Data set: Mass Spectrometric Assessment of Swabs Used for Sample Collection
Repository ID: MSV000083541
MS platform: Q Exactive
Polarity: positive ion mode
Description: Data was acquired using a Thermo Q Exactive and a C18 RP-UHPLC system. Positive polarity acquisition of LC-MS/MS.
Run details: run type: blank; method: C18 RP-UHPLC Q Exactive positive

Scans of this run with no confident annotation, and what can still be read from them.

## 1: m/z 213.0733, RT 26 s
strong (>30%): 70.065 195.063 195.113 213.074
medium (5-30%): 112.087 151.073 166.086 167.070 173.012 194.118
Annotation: Neutral losses: H2O to 195.063. By mass alone: 70.065 C4H8N+. Often a marker: 70.065 (proline immonium); isomers are possible.

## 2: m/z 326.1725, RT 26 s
strong (>30%): 104.107 [C5H14NO+] 184.073 [C5H15NO4P+ loss of C8H14O2]
medium (5-30%): 86.097 [C5H12N+] 125.000 [C2H6O4P+]
weak (<5%): 60.081 [C3H10N+] 105.110 185.077 308.161 326.168
Annotation: Ion C13H29NO6P+, likely [M+H]+ of C13H28NO6P; structure open. Estimated probability 0.76.

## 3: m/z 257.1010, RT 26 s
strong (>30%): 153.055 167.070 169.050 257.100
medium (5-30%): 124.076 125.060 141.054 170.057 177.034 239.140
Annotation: Formula candidates: C12H17O6+, score 0.67. The first would be C12H16O6 as [M+H]+. If C12H17O6+: fragment formulas: 169.050 C8H9O4+, 167.070 C9H11O3+, 153.055 C8H9O3+, 141.054 C7H9O3+, 125.060 C7H9O2+. Neutral losses: C5H8O4 to 125.060.

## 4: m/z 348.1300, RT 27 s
strong (>30%): 303.108 [C14H15N4O4+ loss of CH3NO] 348.130 [precursor]
medium (5-30%): 104.107 123.044 [C7H7O2+] 146.982 176.082 [C9H10N3O+ loss of C6H8N2O4] 188.081 [C10H10N3O+ loss of C5H8N2O4] 203.092 214.061 [C11H8N3O2+ loss of C4H10N2O3] 289.079
Annotation: Best ion formula, uncertain: C15H18N5O5+. Estimated probability 0.64.

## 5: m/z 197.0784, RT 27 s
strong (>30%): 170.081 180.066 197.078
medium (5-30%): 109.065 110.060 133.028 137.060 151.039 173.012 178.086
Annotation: Ion formula C8H14NaO4+; adduct and structure open. This ion alone may not settle the call.

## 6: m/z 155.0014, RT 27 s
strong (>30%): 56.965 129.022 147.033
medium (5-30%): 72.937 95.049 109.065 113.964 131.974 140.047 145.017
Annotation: Probably not a sample metabolite as such: calcium adduct ion, CaC5H7O3+. Estimated probability 0.52.

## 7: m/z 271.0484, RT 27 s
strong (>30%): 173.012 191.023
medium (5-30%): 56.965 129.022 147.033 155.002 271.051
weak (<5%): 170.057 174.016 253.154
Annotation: Reads as metal adduct ion. Estimated probability 0.67.

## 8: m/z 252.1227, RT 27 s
strong (>30%): 234.113 [C13H16NO3+ loss of H2O] 252.123 [precursor]
medium (5-30%): 87.044 [C4H7O2+ loss of C9H11NO2] 150.055 [C8H8NO2+ loss of C5H10O2] 173.012 191.023 206.118 [C12H16NO2+ loss of CH2O2] 234.150
weak (<5%): 166.086 [C9H12NO2+ loss of C4H6O2] 234.076
Annotation: Ion C13H18NO4+, likely [M+H]+ of C13H17NO4; structure open. Estimated probability 0.80.

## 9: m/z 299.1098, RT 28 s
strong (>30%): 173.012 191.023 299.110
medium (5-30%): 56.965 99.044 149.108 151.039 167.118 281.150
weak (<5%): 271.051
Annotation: By mass alone: 167.118 C9H15N2O+, 99.044 C5H7O2+.

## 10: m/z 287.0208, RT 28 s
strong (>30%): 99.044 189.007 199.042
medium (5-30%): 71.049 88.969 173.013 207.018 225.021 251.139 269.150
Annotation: By mass alone: 99.044 C5H7O2+, 71.049 C4H7O+.

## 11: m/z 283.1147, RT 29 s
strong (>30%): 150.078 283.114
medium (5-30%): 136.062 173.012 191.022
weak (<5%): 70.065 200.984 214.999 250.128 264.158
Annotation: By mass alone: 150.078 C6H8N5+, 136.062 C5H6N5+, 70.065 C4H8N+. Often a marker: 136.062 (protonated adenine); isomers are possible.

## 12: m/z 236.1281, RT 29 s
strong (>30%): 236.128 [precursor]
medium (5-30%): 158.097 [C11H12N+ loss of C2H6O3] 176.108 [C11H14NO+ loss of C2H4O2] 177.054 [C10H9O3+ loss of C3H9N] 190.086 [C11H12NO2+ loss of C2H6O] 190.123 [C12H16NO+ loss of CH2O2] 218.083 218.117 [C13H16NO2+ loss of H2O]
weak (<5%): 123.044 [C7H7O2+ loss of C6H11NO] 147.044 [C9H7O2+ loss of C4H11NO]
Annotation: Ion C13H18NO3+, likely [M+H]+ of C13H17NO3; structure open. Estimated probability 0.72.

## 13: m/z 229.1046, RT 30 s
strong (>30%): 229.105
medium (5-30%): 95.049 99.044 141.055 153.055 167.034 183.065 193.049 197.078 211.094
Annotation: Neutral losses: H2O to 211.094, CH4O to 197.078. By mass alone: 153.055 C8H9O3+.

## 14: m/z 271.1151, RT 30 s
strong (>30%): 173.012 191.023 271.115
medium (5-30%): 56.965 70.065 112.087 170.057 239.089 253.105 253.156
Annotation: Neutral losses: H2O to 253.105, CH4O to 239.089. By mass alone: 112.087 C5H10N3+, 70.065 C4H8N+. Often a marker: 70.065 (proline immonium); isomers are possible.

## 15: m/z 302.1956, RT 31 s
strong (>30%): 151.039 [C8H7O3+ loss of C7H21NO2] 202.107 [C9H16NO4+ loss of C6H12O] 302.196 [precursor]
medium (5-30%): 123.044 [C7H7O2+ loss of C8H21NO3] 139.039 [C7H7O3+ loss of C8H21NO2] 145.050 [C6H9O4+ loss of C9H19NO] 147.044 [C9H7O2+ loss of C6H21NO3] 162.076 [C6H12NO4+ loss of C9H16O] 181.050 284.150
Annotation: Best ion formula, uncertain: C15H28NO5+. Estimated probability 0.56.
Candidates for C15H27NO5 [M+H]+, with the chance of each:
CC1(C)CC(O)CC(C)(C)N1CCOC(=O)CCC(=O)O: 0.22
CC1(C)CC(O)CC(C)(C)N1CCOC(=O)CCOC=O: 0.08
none of these: 0.70

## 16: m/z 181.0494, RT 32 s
strong (>30%): 181.050 [precursor]
medium (5-30%): 65.039 [C5H5+ loss of C4H4O4] 85.029 [C4H5O2+ loss of C5H4O2] 95.049 [C6H7O+ loss of C3H2O3] 121.065 135.080 139.076 152.995 162.091 171.065
Annotation: Ion formula C9H9O4+; adduct and structure open. Estimated probability 0.99.

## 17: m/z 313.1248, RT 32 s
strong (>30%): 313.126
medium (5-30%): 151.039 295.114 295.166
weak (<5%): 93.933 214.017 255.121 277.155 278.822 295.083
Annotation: Neutral losses: H2O to 295.114.

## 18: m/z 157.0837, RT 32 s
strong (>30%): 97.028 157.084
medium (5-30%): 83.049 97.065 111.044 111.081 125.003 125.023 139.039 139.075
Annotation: Best ion formula, uncertain: C6H14NaO3+. This scan alone may not settle the call.

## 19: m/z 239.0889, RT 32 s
strong (>30%): 239.089 [precursor]
medium (5-30%): 181.047 [C7H10NaO4+ loss of C3H6O] 221.078 [C10H14NaO4+ loss of H2O]
weak (<5%): 82.065 89.060 [C4H9O2+ loss of C6H7NaO3] 95.049 [C6H7O+ loss of C4H9NaO4] 99.044 [C5H7O2+ loss of C5H9NaO3] 220.133 221.129 222.113
Annotation: Best ion formula, uncertain: C10H16NaO5+. Estimated probability 0.81.

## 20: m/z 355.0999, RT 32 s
strong (>30%): 355.100 [precursor]
medium (5-30%): 192.039 [C8H9NaO4+•] 193.047 [C8H10NaO4+ loss of C6H10O5] 205.048 [C9H10NaO4+ loss of C5H10O5]
weak (<5%): 139.955 184.074 185.042 [C6H10NaO5+ loss of C8H10O4] 257.728 283.909 324.081 [C13H17NaO8+•]
Annotation: Tentatively Leonuriside A, COc1cc(O)cc(OC)c1OC1OC(CO)C(O)C(O)C1O or a related isomer (C14H20O9, [M+Na]+). Class: Organooxygen compounds. Estimated probability 0.52.
Candidates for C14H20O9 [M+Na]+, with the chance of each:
Leonuriside A, COc1cc(O)cc(OC)c1OC1OC(CO)C(O)C(O)C1O: 0.32
Koaburaside, COc1cc(OC2OC(CO)C(O)C(O)C2O)cc(OC)c1O: 0.16
none of these: 0.52

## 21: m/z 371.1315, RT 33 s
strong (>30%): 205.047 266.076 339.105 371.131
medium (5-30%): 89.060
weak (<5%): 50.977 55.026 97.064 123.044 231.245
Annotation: Formula candidates: C15H24NaO9+, score 0.16. Neutral losses: CH4O to 339.105. By mass alone: 89.060 C4H9O2+.

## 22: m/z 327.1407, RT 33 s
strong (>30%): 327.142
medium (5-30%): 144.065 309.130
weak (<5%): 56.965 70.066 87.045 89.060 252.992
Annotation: Formula candidates: C11H23N2O9+, score 0.62. The first would be C11H22N2O9 as [M+H]+. If C11H23N2O9+: fragments: 309.130 C11H21N2O8+, 144.065 C6H10NO3+, 89.060 C4H9O2+, 87.045 C4H7O2+, 70.066 C4H8N+. Neutral losses: H2O to 309.130.

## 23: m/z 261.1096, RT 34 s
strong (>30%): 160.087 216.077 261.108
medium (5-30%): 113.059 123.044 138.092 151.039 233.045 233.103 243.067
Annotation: By mass alone: 160.087 C9H10N3+, 138.092 C8H12NO+, 123.044 C7H7O2+.

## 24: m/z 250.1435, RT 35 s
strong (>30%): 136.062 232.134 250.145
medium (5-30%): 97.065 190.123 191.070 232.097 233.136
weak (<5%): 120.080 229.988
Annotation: Best ion formula, uncertain: C14H20NO3+.

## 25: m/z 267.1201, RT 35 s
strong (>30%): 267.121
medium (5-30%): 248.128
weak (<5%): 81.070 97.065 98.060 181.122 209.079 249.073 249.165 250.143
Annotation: Best ion formula, uncertain: C12H20NaO5+. This scan alone may not settle the call.

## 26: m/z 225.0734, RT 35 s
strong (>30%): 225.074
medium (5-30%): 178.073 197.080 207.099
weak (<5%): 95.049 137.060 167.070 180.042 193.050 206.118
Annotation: Ion formula C9H14NaO5+; adduct and structure open. This ion alone may not settle the call.

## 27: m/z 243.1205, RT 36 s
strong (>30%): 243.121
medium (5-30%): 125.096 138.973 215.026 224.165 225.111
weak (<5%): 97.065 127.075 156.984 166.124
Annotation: Neutral losses: H2O to 225.111.

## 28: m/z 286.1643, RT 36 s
strong (>30%): 207.031 268.154 [C14H22NO4+ loss of H2O] 286.165 [precursor]
medium (5-30%): 70.066 [C4H8N+] 83.049 [C5H7O+] 86.060 [C4H8NO+] 107.086 [C8H11+ loss of C6H13NO5] 122.097 [C8H12N+ loss of C6H12O5] 250.143 [C14H20NO3+ loss of 2 H2O] 267.120
Annotation: Best ion formula, uncertain: C14H24NO5+. Estimated probability 0.81.

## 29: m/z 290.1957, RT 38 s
strong (>30%): 123.044 [C7H7O2+ loss of C7H21NO3] 139.039 [C7H7O3+ loss of C7H21NO2] 290.195 [precursor]
medium (5-30%): 86.060 123.080 135.044 [C8H7O2+ loss of C6H21NO3] 147.044 [C9H7O2+ loss of C5H21NO3] 151.075 [C9H11O2+ loss of C5H17NO3] 155.107 [C9H15O2+ loss of C5H13NO3] 195.102 [C11H15O3+ loss of C3H13NO2]
Annotation: Best ion formula, uncertain: C14H28NO5+. The call may need more than this one scan. Estimated probability 0.52.

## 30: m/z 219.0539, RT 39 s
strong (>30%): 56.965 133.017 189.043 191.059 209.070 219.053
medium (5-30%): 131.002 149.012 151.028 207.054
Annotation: Probably not a sample metabolite as such: calcium adduct ion, CaC7H15O5+. Estimated probability 0.96.

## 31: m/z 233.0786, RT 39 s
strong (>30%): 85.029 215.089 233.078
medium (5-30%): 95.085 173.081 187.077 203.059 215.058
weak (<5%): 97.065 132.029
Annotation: By mass alone: 97.065 C6H9O+, 95.085 C7H11+, 85.029 C4H5O2+.

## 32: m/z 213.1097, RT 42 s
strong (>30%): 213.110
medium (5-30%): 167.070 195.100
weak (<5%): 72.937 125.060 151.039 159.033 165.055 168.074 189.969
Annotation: Best ion formula, uncertain: C9H18NaO4+. The call may need more than this one scan.

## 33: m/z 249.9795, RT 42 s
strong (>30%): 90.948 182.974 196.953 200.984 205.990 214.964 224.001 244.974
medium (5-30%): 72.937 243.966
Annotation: Reads as inorganic or metal-containing ion. Estimated probability 0.80.

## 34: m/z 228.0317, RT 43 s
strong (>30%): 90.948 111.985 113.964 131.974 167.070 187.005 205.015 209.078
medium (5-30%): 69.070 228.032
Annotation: Probably not a sample metabolite as such: iron adduct ion, FeC8H14NO3+. Estimated probability 0.83.
